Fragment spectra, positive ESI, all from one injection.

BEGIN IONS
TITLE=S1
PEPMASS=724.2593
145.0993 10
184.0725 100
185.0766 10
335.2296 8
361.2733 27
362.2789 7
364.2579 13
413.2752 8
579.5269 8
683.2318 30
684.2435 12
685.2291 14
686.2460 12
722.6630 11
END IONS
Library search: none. Formula: undetermined. Eluted at 598 s.

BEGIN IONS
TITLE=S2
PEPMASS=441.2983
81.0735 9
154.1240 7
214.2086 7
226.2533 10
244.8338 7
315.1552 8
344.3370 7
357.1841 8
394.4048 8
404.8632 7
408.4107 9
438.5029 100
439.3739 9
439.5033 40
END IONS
Best ion formula, uncertain: C26H42NaO4+. This ion alone may not settle the call. Much of the strong signal is not assigned to this ion. Eluted at 621 s.

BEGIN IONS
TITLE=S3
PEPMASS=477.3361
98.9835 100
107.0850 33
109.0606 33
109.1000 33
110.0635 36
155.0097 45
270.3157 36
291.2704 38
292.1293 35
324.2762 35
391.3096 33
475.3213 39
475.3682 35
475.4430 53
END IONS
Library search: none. Formula: undetermined. Fragments with one fitting formula: 107.0850 C8H11+. Eluted at 623 s.

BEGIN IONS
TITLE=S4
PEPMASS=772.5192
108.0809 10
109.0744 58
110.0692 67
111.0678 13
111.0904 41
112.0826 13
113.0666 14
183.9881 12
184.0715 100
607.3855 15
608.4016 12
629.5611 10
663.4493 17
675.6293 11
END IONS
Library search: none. Formula: undetermined. Fragments with one fitting formula: 108.0809 C7H10N+. Eluted at 677 s.

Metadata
Species named by the depositors: Pseudomonas aeruginosa group
MS platform: maXis
This injection: setting: pH 7; health: cystic fibrosis; material: sputum culture in artificial CF medium
Data set: WinCF pH Experiments
